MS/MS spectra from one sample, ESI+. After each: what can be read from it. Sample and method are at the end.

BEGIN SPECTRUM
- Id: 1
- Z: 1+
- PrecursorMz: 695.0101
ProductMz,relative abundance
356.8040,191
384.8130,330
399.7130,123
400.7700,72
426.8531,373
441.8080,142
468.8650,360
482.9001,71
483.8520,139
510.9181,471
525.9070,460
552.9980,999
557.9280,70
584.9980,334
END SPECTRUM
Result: Likely inorganic or metal-containing ion. Elutes at 51.0 min.

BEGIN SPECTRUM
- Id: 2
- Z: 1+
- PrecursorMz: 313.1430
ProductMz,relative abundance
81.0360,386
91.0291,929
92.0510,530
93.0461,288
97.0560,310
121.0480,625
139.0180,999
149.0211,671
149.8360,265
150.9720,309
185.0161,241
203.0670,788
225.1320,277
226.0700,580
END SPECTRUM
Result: Unassigned. Elutes at 51.1 min.

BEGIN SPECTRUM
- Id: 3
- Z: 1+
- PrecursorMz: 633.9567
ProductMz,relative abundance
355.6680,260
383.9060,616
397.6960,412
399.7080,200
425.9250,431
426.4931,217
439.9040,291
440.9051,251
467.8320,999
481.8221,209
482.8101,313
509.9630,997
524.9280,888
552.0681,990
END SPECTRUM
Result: Likely inorganic or metal-containing ion. Elutes at 51.1 min.

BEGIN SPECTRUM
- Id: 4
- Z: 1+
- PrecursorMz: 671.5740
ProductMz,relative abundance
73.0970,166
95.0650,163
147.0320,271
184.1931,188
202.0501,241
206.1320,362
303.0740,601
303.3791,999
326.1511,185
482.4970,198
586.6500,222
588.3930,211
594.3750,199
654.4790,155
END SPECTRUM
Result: Best ion formula, uncertain: C45H76NaO2+. This ion alone may not settle the call. Elutes at 51.1 min.

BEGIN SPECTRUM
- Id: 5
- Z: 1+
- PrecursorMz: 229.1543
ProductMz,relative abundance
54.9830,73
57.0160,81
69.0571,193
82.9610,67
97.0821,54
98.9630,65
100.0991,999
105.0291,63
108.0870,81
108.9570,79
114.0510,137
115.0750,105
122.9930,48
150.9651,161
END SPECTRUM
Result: Best ion formula, uncertain: C11H21N2O3+. This scan alone may not settle the call. Elutes at 51.0 min.
Peak assignments: 105.0291 = C2H5N2O3+ | 115.0750 = C6H11O2+

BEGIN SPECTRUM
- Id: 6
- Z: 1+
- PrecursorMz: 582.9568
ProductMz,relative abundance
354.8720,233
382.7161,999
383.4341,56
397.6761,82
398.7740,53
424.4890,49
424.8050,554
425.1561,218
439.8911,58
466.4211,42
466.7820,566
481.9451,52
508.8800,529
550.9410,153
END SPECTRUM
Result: Likely inorganic or metal-containing ion. Elutes at 51.0 min.

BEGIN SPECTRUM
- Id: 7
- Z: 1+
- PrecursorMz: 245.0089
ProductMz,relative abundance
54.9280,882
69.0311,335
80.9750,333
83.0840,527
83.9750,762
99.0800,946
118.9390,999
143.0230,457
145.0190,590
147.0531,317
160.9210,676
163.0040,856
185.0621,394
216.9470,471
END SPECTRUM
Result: Not annotated. Elutes at 51.1 min.

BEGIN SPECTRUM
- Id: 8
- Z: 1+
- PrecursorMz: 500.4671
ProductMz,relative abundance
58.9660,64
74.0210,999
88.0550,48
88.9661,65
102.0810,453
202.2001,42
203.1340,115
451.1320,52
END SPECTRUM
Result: Best ion formula, uncertain: C30H62NO4+. This scan alone may not settle the call. Much of the strong signal is not assigned to this ion. Elutes at 51.1 min.

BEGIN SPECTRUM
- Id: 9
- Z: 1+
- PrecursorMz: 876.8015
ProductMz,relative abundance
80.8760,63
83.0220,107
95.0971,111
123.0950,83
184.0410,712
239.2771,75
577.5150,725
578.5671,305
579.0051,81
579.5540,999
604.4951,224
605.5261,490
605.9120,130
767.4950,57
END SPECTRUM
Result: Ion formula C55H106NO6+; adduct and structure open. Elutes at 51.2 min.

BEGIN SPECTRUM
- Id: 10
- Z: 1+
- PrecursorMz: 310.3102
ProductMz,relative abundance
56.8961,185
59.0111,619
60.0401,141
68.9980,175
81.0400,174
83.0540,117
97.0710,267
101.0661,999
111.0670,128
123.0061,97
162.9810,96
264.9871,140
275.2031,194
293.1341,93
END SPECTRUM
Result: Best ion formula, uncertain: C20H40NO+. This scan alone may not settle the call. Much of the strong signal is not assigned to this ion. Elutes at 51.1 min.

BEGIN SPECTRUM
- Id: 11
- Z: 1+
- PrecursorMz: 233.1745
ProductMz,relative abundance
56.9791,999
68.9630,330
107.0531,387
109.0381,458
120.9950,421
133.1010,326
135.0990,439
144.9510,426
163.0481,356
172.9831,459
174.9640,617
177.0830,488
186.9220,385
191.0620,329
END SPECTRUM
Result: Not annotated. Elutes at 51.1 min.

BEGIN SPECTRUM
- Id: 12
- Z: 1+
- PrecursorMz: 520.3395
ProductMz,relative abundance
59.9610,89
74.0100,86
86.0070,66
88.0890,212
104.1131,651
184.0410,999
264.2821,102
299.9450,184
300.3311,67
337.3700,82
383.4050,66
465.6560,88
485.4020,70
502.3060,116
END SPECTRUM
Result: Best ion formula, uncertain: C26H51NO7P+. This scan alone may not settle the call. Elutes at 51.1 min.

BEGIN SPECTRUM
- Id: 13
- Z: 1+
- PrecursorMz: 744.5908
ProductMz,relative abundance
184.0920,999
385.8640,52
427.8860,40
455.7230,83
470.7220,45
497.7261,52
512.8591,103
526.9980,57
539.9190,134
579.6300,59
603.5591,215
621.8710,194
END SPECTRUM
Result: Best ion formula, uncertain: C42H83NO7P+. This scan alone may not settle the call. Much of the strong signal is not assigned to this ion. Elutes at 51.0 min.

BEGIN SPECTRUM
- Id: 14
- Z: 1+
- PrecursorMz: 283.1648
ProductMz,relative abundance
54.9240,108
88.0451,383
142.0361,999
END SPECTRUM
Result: Best ion formula, uncertain: C14H23N2O4+. This scan alone may not settle the call. Elutes at 51.0 min.
Possible structures for C7H11NO2 [2M+H]+ (probability): 1-morpholin-4-ylprop-2-en-1-one, C=CC(=O)N1CCOCC1 30% | something else 70%
Peak assignments: 142.0361 = C5H6N2O3+•

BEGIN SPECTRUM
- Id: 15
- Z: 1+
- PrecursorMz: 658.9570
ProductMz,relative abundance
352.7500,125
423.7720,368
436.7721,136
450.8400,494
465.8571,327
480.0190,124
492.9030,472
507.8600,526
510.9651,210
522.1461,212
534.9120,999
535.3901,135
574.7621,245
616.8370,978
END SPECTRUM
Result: Likely inorganic or metal-containing ion. Elutes at 51.1 min.

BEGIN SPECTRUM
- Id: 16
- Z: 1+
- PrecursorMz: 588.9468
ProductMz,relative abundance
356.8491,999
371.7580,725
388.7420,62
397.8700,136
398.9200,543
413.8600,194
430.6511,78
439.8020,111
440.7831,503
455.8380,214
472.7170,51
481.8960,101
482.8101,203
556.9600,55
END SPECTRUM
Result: Likely inorganic or metal-containing ion. Elutes at 51.0 min.

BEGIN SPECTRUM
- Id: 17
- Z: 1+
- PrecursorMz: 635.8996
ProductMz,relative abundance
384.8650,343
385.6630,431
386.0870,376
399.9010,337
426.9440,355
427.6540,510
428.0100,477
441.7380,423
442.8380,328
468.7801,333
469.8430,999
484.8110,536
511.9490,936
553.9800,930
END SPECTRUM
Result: Likely inorganic or metal-containing ion. Elutes at 51.1 min.

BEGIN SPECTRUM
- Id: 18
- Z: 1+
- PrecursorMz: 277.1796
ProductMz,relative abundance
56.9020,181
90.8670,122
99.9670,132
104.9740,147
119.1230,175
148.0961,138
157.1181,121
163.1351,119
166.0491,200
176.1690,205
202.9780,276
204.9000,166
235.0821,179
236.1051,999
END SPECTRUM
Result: Unassigned. Elutes at 51.2 min.

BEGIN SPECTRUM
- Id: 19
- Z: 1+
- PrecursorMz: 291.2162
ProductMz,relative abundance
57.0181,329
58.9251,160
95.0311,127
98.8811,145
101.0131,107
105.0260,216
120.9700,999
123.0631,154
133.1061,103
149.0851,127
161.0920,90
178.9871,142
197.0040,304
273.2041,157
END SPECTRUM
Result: Neutral losses: H2O to 273.2041. Elutes at 51.1 min.

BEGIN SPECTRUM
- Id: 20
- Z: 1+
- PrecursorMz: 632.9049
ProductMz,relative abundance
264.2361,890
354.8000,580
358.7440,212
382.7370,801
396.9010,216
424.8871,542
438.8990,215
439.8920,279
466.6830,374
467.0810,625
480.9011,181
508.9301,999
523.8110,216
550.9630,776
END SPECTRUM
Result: Likely inorganic or metal-containing ion. Elutes at 51.1 min.

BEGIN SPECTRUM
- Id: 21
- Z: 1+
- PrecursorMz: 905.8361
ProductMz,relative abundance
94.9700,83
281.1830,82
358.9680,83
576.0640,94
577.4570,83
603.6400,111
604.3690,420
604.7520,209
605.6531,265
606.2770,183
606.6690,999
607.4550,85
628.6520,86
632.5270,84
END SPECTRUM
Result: Best ion formula, uncertain: C57H110NO6+. The selected precursor is its M+1 isotope peak. Elutes at 51.1 min.

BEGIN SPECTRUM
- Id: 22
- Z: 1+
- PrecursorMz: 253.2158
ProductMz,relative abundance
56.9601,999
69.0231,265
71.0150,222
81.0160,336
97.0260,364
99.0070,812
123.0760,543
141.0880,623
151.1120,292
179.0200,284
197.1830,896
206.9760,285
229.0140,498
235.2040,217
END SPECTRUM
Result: Neutral losses: H2O to 235.2040. Elutes at 51.1 min.

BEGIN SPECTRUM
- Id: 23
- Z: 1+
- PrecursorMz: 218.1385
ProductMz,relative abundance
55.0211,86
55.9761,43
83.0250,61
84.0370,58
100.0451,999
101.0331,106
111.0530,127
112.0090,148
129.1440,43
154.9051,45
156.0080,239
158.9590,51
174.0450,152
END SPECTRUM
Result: Best ion formula, uncertain: C10H20NO4+. Much of the strong signal is not assigned to this ion. Elutes at 51.1 min.

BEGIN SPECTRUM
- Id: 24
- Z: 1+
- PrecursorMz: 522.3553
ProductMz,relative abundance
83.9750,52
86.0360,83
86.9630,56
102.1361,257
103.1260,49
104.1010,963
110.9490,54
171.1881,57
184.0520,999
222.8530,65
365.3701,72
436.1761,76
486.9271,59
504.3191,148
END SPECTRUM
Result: Best ion formula, uncertain: C26H53NO7P+. Elutes at 51.2 min.

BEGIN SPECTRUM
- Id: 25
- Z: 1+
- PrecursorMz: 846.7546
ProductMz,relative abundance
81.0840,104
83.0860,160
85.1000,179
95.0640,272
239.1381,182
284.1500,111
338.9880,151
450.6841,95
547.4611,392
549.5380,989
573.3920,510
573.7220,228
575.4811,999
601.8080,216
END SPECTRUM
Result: Best ion formula, uncertain: C53H100NO6+. Elutes at 51.1 min.

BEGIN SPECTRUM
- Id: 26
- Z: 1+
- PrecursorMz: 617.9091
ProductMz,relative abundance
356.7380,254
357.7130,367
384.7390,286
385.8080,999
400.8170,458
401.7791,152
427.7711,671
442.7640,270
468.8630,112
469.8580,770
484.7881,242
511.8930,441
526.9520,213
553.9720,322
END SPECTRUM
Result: Likely inorganic or metal-containing ion. Elutes at 51.0 min.

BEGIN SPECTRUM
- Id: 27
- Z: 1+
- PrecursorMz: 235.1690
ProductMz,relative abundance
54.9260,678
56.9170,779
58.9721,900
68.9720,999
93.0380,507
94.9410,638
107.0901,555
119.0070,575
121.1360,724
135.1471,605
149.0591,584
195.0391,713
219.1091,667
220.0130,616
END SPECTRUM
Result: No confident match or formula. Elutes at 51.1 min.

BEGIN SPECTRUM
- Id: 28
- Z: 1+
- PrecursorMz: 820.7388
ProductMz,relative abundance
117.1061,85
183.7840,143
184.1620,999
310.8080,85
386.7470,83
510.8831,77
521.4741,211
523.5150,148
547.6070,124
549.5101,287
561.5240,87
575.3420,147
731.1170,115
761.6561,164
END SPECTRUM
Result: Unassigned. Elutes at 51.1 min.

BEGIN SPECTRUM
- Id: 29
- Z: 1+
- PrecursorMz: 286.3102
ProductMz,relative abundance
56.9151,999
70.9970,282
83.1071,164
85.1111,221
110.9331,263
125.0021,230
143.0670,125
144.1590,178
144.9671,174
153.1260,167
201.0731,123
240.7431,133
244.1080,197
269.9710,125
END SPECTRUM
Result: Unassigned. Elutes at 51.1 min.

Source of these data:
Sample origin: Homo sapiens
MS platform: Orbitrap Eclipse
Study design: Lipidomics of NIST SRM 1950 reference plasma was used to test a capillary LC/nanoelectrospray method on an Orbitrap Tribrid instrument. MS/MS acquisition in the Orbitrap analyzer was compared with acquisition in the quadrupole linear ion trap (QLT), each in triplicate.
Method: MS/MS in quadrupole linear ion trap
Material: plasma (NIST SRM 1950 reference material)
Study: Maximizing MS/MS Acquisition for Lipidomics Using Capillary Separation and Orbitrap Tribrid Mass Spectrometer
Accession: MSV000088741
